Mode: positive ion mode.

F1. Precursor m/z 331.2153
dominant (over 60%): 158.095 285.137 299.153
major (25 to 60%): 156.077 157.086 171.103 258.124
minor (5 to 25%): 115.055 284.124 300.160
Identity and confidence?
Tentatively CN1C(=CC2=[N+](C)c3ccccc3C2(C)C)C(C)(C)c2ccccc21 (C23H27N2, [M]+). Some main peaks are unassigned, so the spectrum may be mixed. Retention 102 s.

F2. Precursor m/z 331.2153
dominant (over 60%): 158.094 [C11H12N+] 299.152
major (25 to 60%): 143.072 144.081 [C10H10N+] 157.086 170.094 171.103 285.135 300.156
minor (5 to 25%): 159.099
Identity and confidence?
Tentatively CN1C(=CC2=[N+](C)c3ccccc3C2(C)C)C(C)(C)c2ccccc21 (C23H27N2, [M]+). (p = 0.60). Retention 102 s.
Ranked candidates for C23H27N2 [M]+: CN1C(=CC2=[N+](C)c3ccccc3C2(C)C)C(C)(C)c2ccccc21 (0.60) | something else (0.40)

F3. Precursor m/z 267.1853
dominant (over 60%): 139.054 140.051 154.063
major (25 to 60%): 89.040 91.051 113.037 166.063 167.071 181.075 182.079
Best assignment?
Probably not a sample metabolite as such: calcium adduct ion, CaC14H29NO+. (p = 0.55). Retention 103 s.

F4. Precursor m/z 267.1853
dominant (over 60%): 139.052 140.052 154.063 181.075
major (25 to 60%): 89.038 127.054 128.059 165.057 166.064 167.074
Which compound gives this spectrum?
Probably not a sample metabolite as such: calcium adduct ion, CaC14H29NO+. (p = 0.55). Retention 104 s.

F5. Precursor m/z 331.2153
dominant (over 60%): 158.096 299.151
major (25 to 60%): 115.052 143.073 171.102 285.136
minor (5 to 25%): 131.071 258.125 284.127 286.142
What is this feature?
Tentatively CN1C(=CC2=[N+](C)c3ccccc3C2(C)C)C(C)(C)c2ccccc21 (C23H27N2, [M]+). Retention 104 s.

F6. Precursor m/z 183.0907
dominant (over 60%): 51.023 [C4H3+] 53.037 [C4H5+] 63.023 [C5H3+] 77.038 [C6H5+] 80.049 [C5H6N+] 89.037
major (25 to 60%): 75.022 101.037 [C8H5+ loss of C4H6N2] 127.055 [C10H7+ loss of C2H4N2] 139.052 [C11H7+ loss of CH4N2]
Which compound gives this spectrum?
C12H11N2+; most likely C12H10N2 as [M+H]+. No structure assigned. A better scan would help confirm this. (p = 0.92). Retention 104 s.
Ranked candidates for C12H10N2 [M+H]+: 5,10-dihydrophenazine, c1ccc2c(c1)Nc1ccccc1N2 (0.18) | 9H-carbazol-3-amine, Nc1ccc2[nH]c3ccccc3c2c1 (0.04) | something else (0.78)

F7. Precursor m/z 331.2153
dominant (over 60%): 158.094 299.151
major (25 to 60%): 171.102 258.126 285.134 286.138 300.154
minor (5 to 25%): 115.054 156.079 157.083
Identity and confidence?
Tentative composition C23H27N2+. A better scan would help confirm this. Some main peaks are unassigned, so the spectrum may be mixed. Retention 105 s.

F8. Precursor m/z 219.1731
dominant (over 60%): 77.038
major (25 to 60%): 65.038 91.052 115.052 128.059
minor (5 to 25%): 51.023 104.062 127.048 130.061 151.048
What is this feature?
Composition C15H23O+; not identified further. A better scan would help confirm this. Some main peaks are unassigned, so the spectrum may be mixed. Retention 105 s.

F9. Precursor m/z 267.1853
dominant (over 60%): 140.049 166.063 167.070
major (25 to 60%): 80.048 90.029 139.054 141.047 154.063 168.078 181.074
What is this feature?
Probably not a sample metabolite as such: calcium adduct ion, CaC14H29NO+. (p = 0.55). Retention 106 s.

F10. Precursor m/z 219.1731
dominant (over 60%): 65.039 [C5H5+] 77.038 [C6H5+] 78.049 91.053 [C7H7+] 115.054 [C9H7+]
major (25 to 60%): 63.020 79.054 [C6H7+] 128.061 132.084 189.064
Best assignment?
C15H23O+; most likely C15H22O as [M+H]+. No structure assigned. A better scan would help confirm this. (p = 0.87). Retention 106 s.

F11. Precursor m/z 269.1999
dominant (over 60%): 80.049 [C5H6N+]
major (25 to 60%): 107.060 [C6H7N2+]
minor (5 to 25%): 63.023 [C5H3+] 65.038 [C5H5+] 66.045 81.054 93.056 119.067 127.051 167.070
Identity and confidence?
Likely 6PPD, CC(C)CC(C)Nc1ccc(Nc2ccccc2)cc1 (C18H24N2, [M+H]+). Likely class: Organonitrogen compounds. (p = 0.87). Retention 107 s.
Ranked candidates for C18H24N2 [M+H]+: 6PPD, CC(C)CC(C)Nc1ccc(Nc2ccccc2)cc1 (0.87) | 4-N-hexan-2-yl-1-N-phenylbenzene-1,4-diamine, CCCCC(C)Nc1ccc(Nc2ccccc2)cc1 (0.04) | something else (0.09)

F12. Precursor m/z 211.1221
dominant (over 60%): 77.037 [C6H5+] 91.053 [C7H7+] 167.070
major (25 to 60%): 51.023 [C4H3+] 65.037 [C5H5+] 89.038 [C7H5+] 115.054 [C9H7+ loss of C5H8N2] 128.060 139.051 166.063 [C12H8N+ loss of C2H7N]
Which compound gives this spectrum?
C14H15N2+; most likely C14H14N2 as [M+H]+. No structure assigned. (p = 0.89). Retention 108 s.
Ranked candidates for C14H14N2 [M+H]+: N,N-diphenylaziridin-1-amine, c1ccc(N(c2ccccc2)N2CC2)cc1 (0.07) | 2-ethenyl-1,1-diphenylhydrazine, C=CNN(c1ccccc1)c1ccccc1 (0.05) | something else (0.88)

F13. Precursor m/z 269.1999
dominant (over 60%): 80.049 [C5H6N+] 107.060 [C6H7N2+]
minor (5 to 25%): 66.046 78.043 81.054 90.031 93.056 108.063 166.065 167.071
What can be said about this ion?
Likely 6PPD, CC(C)CC(C)Nc1ccc(Nc2ccccc2)cc1 (C18H24N2, [M+H]+). (p = 0.88). Retention 108 s.
Ranked candidates for C18H24N2 [M+H]+: 6PPD, CC(C)CC(C)Nc1ccc(Nc2ccccc2)cc1 (0.88) | 4-N-hexan-2-yl-1-N-phenylbenzene-1,4-diamine, CCCCC(C)Nc1ccc(Nc2ccccc2)cc1 (0.04) | something else (0.08)

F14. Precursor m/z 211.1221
dominant (over 60%): 51.022 [C4H3+] 77.038 [C6H5+]
major (25 to 60%): 65.040 91.053 [C7H7+] 115.052 [C9H7+ loss of C5H8N2] 167.072 168.075
minor (5 to 25%): 139.052 140.053 166.064 [C12H8N+ loss of C2H7N]
Identity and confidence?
C14H15N2+; most likely C14H14N2 as [M+H]+. No structure assigned. (p = 0.88). Retention 108 s.
Ranked candidates for C14H14N2 [M+H]+: N,N-diphenylaziridin-1-amine, c1ccc(N(c2ccccc2)N2CC2)cc1 (0.07) | 2-ethenyl-1,1-diphenylhydrazine, C=CNN(c1ccccc1)c1ccccc1 (0.05) | something else (0.88)

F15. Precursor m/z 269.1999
dominant (over 60%): 80.049 [C5H6N+] 107.060 [C6H7N2+]
minor (5 to 25%): 53.037 [C4H5+] 77.038 [C6H5+ phenyl] 81.055 91.053 [C7H7+] 93.056 108.066 166.062 167.072
Annotation?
Likely 6PPD, CC(C)CC(C)Nc1ccc(Nc2ccccc2)cc1 (C18H24N2, [M+H]+). (p = 0.87). Retention 109 s.
Ranked candidates for C18H24N2 [M+H]+: 6PPD, CC(C)CC(C)Nc1ccc(Nc2ccccc2)cc1 (0.87) | 4-N-hexan-2-yl-1-N-phenylbenzene-1,4-diamine, CCCCC(C)Nc1ccc(Nc2ccccc2)cc1 (0.04) | something else (0.09)

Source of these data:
Sample origin: Antarctic bacteria
Mass spectrometer: Agilent QTOF
Study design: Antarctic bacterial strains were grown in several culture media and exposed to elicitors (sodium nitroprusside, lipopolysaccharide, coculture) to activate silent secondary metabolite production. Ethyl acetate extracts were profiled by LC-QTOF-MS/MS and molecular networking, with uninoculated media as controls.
Sample: medium: ISP4; treatment: lipopolysaccharide (LPS)
Title: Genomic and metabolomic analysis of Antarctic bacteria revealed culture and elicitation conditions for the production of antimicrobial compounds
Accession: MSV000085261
